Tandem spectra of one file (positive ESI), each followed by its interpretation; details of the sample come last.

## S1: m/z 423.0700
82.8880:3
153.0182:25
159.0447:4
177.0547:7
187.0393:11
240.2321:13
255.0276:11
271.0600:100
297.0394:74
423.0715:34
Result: Low-mass fragments fit 153.0182 C7H5O4+. Candidate ion formulas, none certain: C17H16ClN4O7+ (score 0.19, explains 81%); C22H15O9+ (score 0.13, explains 73%). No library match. Eluted at 6.8 min.

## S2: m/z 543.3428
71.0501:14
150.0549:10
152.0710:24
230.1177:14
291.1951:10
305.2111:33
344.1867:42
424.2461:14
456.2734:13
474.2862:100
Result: Fragment formulas: 474.2862 C27H40NO6+, 344.1867 C20H26NO4+, 305.2111 C19H29O3+. Ion formula probably C31H47N2O6+. Eluted at 6.4 min.

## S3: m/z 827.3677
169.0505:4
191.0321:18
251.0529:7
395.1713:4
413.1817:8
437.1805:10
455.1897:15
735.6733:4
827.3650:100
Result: Fragment formulas: 455.1897 C20H32NaO10+, 437.1805 C22H29O9+, 413.1817 C20H29O9+, 191.0321 C8H8NaO4+. Ion C38H60NaO18+, likely [M+Na]+ of C38H60O18; structure open. Eluted at 6.6 min.

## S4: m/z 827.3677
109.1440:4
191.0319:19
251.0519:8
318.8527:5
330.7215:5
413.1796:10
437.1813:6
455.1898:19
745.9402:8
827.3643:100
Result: Peaks explained: 455.1898 C20H32NaO10+, 437.1813 C22H29O9+, 413.1796 C18H30NaO9+, 191.0319 C8H8NaO4+. Ion C38H60NaO18+, likely [M+Na]+ of C38H60O18; structure open. Eluted at 6.5 min.

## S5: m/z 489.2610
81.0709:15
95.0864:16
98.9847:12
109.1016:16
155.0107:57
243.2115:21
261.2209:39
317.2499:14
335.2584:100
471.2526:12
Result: Peaks explained: 335.2584 C21H35O3+, 261.2209 C18H29O+, 243.2115 C18H27+, 155.0107 C3H8O5P+. Ion formula probably C24H42O8P+. Class: Glycerophospholipids. Eluted at 6.4 min.

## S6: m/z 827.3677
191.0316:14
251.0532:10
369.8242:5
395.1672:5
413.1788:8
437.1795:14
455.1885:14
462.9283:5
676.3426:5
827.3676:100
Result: Main product ions: 455.1885 C20H32NaO10+, 437.1795 C20H30NaO9+, 413.1788 C18H30NaO9+, 395.1672 C18H28NaO8+, 251.0532 C10H12NaO6+, 191.0316 C8H8NaO4+. Ion C38H60NaO18+, likely [M+Na]+ of C38H60O18; structure open. Eluted at 6.5 min.

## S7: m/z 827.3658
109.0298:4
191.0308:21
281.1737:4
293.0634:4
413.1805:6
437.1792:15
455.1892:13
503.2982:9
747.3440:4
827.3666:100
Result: Ion formula probably C38H60NaO18+. A better scan would help confirm this. Eluted at 6.9 min.

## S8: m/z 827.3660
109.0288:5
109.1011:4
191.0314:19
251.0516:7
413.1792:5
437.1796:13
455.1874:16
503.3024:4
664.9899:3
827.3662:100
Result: Fragments: 437.1796 C20H30NaO9+, 191.0314 C8H8NaO4+, 109.0288 C6H5O2+. Ion C38H60NaO18+, likely [M+Na]+ of C38H60O18; structure open. Eluted at 6.9 min.

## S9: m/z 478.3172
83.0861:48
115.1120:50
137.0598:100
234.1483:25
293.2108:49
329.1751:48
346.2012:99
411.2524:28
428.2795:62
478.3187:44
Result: Ion formula probably C27H44NO6+. A better scan would help confirm this. Eluted at 6.6 min.

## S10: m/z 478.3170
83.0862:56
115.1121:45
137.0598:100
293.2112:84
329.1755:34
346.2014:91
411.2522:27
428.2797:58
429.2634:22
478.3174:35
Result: Ion formula probably C27H44NO6+. A better scan would help confirm this. Eluted at 6.5 min.

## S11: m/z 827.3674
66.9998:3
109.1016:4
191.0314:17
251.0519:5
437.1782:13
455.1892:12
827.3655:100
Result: Fragment formulas: 455.1892 C20H32NaO10+, 437.1782 C20H30NaO9+, 191.0314 C8H8NaO4+, 109.1016 C8H13+. Ion C38H60NaO18+, likely [M+Na]+ of C38H60O18; structure open. Eluted at 6.5 min.

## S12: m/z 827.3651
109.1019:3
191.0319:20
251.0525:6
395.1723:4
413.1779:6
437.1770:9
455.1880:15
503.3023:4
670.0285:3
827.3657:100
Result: Assigned ions: 503.3023 C29H43O7+, 413.1779 C18H30NaO9+, 251.0525 C10H12NaO6+, 191.0319 C8H8NaO4+. Ion C38H60NaO18+, likely [M+Na]+ of C38H60O18; structure open. Eluted at 6.9 min.

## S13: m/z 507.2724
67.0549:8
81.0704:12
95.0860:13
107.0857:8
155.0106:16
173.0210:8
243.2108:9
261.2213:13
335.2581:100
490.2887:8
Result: Fragments: 335.2581 C21H35O3+, 155.0106 C3H8O5P+, 95.0860 C7H11+. Probably LPG 18:3, C24H43O9P, as [M+H]+. Eluted at 6.3 min.

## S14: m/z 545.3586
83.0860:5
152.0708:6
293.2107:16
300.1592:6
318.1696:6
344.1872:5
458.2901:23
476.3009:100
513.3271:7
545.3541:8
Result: Fragment formulas: 476.3009 C27H42NO6+, 458.2901 C27H40NO5+, 318.1696 C18H24NO4+, 293.2107 C18H29O3+. Ion formula probably C31H49N2O6+. Eluted at 6.5 min.

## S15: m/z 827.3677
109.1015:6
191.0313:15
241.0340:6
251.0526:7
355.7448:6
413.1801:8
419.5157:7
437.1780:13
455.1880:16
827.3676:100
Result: Main product ions: 437.1780 C20H30NaO9+, 191.0313 C8H8NaO4+. Composition C38H60NaO18+; not identified further. Eluted at 6.3 min.

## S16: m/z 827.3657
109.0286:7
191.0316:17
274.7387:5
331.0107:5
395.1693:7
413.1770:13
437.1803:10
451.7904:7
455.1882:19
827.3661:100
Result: Main product ions: 455.1882 C20H32NaO10+, 437.1803 C22H29O9+, 395.1693 C18H28NaO8+, 191.0316 C8H8NaO4+, 109.0286 C6H5O2+. Ion C38H60NaO18+, likely [M+Na]+ of C38H60O18; structure open. Eluted at 6.7 min.

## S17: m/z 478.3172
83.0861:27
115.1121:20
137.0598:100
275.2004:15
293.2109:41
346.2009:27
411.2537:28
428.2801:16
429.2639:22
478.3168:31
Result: Ion formula probably C27H44NO6+. A better scan would help confirm this. Eluted at 6.6 min.

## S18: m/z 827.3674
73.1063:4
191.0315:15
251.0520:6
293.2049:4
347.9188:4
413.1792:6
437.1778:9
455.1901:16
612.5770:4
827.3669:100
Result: Fragment formulas: 455.1901 C20H32NaO10+, 437.1778 C20H30NaO9+, 413.1792 C18H30NaO9+, 191.0315 C8H8NaO4+. Ion C38H60NaO18+, likely [M+Na]+ of C38H60O18; structure open. Eluted at 6.6 min.

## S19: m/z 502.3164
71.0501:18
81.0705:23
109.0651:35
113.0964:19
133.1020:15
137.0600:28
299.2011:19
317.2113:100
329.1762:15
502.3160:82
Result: Fragments: 317.2113 C20H29O3+, 109.0651 C7H9O+. Ion C29H44NO6+, likely [M+NH4]+ of C29H40O6; structure open. Eluted at 6.5 min.

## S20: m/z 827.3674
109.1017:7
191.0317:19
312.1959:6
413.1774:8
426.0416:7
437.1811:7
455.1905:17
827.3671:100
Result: Assigned ions: 455.1905 C20H32NaO10+, 437.1811 C22H29O9+, 191.0317 C8H8NaO4+, 109.1017 C8H13+. Ion C38H60NaO18+, likely [M+Na]+ of C38H60O18; structure open. Eluted at 6.3 min.

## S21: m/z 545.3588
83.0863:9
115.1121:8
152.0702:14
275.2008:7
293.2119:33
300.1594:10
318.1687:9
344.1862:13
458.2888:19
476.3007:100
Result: Assigned ions: 476.3007 C27H42NO6+, 293.2119 C18H29O3+, 152.0702 C8H10NO2+. Ion formula probably C31H49N2O6+. Eluted at 6.5 min.

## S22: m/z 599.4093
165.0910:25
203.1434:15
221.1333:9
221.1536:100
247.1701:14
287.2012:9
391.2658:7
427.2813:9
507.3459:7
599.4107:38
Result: Assigned ions: 221.1536 C14H21O2+, 203.1434 C14H19O+, 165.0910 C10H13O2+. Ion formula probably C40H55O4+. Class: Prenol lipids. Eluted at 6.8 min.

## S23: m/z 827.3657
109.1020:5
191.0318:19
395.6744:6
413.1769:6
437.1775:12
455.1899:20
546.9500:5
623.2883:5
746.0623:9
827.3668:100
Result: Ion formula probably C38H60NaO18+. A better scan would help confirm this. Eluted at 6.8 min.

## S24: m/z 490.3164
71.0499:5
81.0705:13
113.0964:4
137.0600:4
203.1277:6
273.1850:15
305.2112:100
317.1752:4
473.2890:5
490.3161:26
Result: Main product ions: 305.2112 C19H29O3+, 273.1850 C18H25O2+, 203.1277 C10H19O4+, 81.0705 C6H9+. Ion C28H44NO6+, likely [M+NH4]+ of C28H40O6; structure open. Eluted at 6.9 min.

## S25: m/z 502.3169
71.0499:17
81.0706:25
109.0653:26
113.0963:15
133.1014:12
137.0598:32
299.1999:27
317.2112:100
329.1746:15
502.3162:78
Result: Assigned ions: 317.2112 C20H29O3+, 137.0598 C8H9O2+. Ion C29H44NO6+, likely [M+NH4]+ of C29H40O6; structure open. Eluted at 6.6 min.

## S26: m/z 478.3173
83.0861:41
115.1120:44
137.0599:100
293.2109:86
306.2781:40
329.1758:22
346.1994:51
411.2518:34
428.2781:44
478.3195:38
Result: Ion formula probably C27H44NO6+. A better scan would help confirm this. Eluted at 6.5 min.

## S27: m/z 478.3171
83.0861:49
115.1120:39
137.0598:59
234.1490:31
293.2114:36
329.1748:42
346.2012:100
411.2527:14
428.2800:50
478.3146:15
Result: Ion formula probably C27H44NO6+. A better scan would help confirm this. Eluted at 6.6 min.

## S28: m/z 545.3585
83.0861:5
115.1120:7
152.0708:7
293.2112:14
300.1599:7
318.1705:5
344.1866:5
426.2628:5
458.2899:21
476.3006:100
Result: Main product ions: 476.3006 C27H42NO6+, 458.2899 C27H40NO5+, 293.2112 C18H29O3+. Ion formula probably C31H49N2O6+. Eluted at 6.5 min.

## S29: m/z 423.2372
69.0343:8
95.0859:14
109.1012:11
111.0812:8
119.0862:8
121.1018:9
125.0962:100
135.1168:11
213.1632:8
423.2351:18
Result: Peaks explained: 135.1168 C10H15+, 125.0962 C8H13O+, 109.1012 C8H13+, 95.0859 C7H11+. Ion formula probably C23H35O7+. Eluted at 6.7 min.

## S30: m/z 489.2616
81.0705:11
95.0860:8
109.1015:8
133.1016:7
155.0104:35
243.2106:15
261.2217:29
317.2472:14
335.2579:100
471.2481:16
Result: Assigned ions: 335.2579 C21H35O3+, 261.2217 C18H29O+, 243.2106 C18H27+, 155.0104 C3H8O5P+. Ion formula probably C24H42O8P+. Class: Glycerophospholipids. Eluted at 6.3 min.

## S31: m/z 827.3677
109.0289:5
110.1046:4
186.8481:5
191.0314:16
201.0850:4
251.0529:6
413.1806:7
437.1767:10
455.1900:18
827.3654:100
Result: Fragment formulas: 455.1900 C20H32NaO10+, 191.0314 C8H8NaO4+. Ion C38H60NaO18+, likely [M+Na]+ of C38H60O18; structure open. Eluted at 6.6 min.

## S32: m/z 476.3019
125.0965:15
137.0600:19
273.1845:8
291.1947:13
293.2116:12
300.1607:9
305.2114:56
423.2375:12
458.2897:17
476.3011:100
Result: Composition C27H42NO6+; not identified further. A better scan would help confirm this. Eluted at 6.5 min.

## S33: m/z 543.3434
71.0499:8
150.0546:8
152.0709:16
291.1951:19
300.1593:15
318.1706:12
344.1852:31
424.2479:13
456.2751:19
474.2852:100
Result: Main product ions: 474.2852 C27H40NO6+, 344.1852 C20H26NO4+. Ion formula probably C31H47N2O6+. Eluted at 6.3 min.

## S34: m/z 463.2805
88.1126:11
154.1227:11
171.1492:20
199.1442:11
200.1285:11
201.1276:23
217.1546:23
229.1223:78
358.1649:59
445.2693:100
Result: Main product ions: 445.2693 C25H37N2O5+, 229.1223 C15H17O2+, 217.1546 C10H21N2O3+. Ion formula probably C25H39N2O6+. Eluted at 6.4 min.

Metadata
Species named by the depositors: Viridiplantae
Instrument: Orbitrap Fusion
Study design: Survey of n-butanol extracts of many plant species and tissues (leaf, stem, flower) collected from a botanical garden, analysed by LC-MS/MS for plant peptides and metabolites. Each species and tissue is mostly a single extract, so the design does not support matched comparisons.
Setting: botanical garden, adult live plants
Data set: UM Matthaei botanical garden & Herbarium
Keywords: Plant peptides
Repository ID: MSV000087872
